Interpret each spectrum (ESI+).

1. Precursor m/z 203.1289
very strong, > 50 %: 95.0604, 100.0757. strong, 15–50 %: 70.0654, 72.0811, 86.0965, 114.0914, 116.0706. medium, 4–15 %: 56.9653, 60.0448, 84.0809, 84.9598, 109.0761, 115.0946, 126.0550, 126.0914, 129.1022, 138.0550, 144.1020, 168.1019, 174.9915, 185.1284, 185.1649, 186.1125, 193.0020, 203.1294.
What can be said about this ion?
Small ions: 126.0914 C7H12NO+, 109.0761 C6H9N2+, 95.0604 C5H7N2+, 72.0811 C4H10N+, 70.0654 C4H8N+. Elutes at 0.3 min.

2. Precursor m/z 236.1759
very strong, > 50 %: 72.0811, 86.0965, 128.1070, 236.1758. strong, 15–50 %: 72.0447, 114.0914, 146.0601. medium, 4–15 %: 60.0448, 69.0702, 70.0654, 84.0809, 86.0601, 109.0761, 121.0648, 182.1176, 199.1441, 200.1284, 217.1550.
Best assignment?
Small ions: 128.1070 C7H14NO+, 121.0648 C8H9O+, 114.0914 C6H12NO+, 109.0761 C6H9N2+, 86.0965 C5H12N+, 86.0601 C4H8NO+, 72.0811 C4H10N+, 72.0447 C3H6NO+, 70.0654 C4H8N+, 69.0702 C5H9+, 60.0448 C2H6NO+. Formula candidates: C13H22N3O+ 0.35. Elutes at 0.4 min.

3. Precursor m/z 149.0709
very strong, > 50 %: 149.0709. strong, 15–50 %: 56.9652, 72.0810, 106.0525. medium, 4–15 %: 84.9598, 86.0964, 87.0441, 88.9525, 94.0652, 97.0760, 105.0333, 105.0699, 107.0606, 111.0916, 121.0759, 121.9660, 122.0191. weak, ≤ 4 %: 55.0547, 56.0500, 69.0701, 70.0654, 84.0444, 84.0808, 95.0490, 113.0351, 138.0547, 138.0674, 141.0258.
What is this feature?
Likely formula C8H8N2O ([M+H]+, ion C8H9N2O+). Elutes at 1.1 min.

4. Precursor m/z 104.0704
very strong, > 50 %: 87.0441 [C4H7O2+ (NH3 lost)]. strong, 15–50 %: 56.9652, 58.0656 [C3H8N+ (CH2O2 lost)], 69.0338 [C4H5O+ (H2O + NH3 lost)], 86.0601 [C4H8NO+ (H2O lost)], 86.0965. medium, 4–15 %: 60.9581, 84.9597, 85.0284, 104.0705 [C4H10NO2+ precursor].
What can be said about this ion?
[M+H]+ of C4H9NO2; a weak lead is gamma-Aminobutyric acid, NCCCC(=O)O or something close to it. Confidence 0.53. Elutes at 1.2 min.
Ranked candidates for C4H9NO2 [M+H]+: gamma-Aminobutyric acid, NCCCC(=O)O 0.40; none of these 0.60

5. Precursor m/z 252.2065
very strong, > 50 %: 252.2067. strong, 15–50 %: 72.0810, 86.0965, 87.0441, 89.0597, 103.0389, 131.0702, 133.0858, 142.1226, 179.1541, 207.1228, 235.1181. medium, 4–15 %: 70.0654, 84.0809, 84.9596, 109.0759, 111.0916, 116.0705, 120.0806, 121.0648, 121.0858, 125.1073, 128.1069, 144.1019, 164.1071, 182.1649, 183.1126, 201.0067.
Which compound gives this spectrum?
Small ions: 164.1071 C10H14NO+, 142.1226 C8H16NO+, 128.1069 C7H14NO+, 125.1073 C7H13N2+, 121.0648 C8H9O+, 120.0806 C8H10N+, 111.0916 C6H11N2+, 109.0759 C6H9N2+, 86.0965 C5H12N+, 84.0809 C5H10N+, 72.0810 C4H10N+, 70.0654 C4H8N+. Elutes at 1.2 min.

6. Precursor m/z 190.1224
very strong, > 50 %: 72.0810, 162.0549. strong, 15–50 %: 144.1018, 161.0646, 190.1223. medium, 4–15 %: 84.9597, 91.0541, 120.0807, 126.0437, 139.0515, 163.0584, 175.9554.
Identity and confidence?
Ion formula probably C12H16NO+. Elutes at 1.3 min.

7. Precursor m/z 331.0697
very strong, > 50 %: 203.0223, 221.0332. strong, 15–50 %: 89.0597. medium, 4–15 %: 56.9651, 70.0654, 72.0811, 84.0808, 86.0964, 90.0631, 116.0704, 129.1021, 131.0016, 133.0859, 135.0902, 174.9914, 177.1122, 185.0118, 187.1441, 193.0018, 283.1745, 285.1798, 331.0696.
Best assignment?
Small ions: 116.0704 C5H10NO2+, 89.0597 C4H9O2+, 86.0964 C5H12N+, 84.0808 C5H10N+, 72.0811 C4H10N+, 70.0654 C4H8N+. Formula candidates: C11H15N4O6S+ 0.22. Elutes at 1.3 min.

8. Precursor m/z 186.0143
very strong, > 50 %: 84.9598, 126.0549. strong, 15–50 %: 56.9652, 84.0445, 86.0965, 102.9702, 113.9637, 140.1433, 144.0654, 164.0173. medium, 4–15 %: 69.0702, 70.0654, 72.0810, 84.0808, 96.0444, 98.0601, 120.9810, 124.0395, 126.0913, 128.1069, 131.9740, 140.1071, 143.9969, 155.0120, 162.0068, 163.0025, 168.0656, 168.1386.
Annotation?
No confident match or formula. Elutes at 1.5 min.

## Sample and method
Source: Homo sapiens
Acquired on: Q Exactive
Study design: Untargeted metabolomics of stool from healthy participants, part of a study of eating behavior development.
Extract: ethanol-water (9:1)
Clinical group: healthy
Material: stool
Method: C18 RP-UHPLC, Q Exactive, positive mode
Data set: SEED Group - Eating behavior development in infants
Tags: Metabolomics
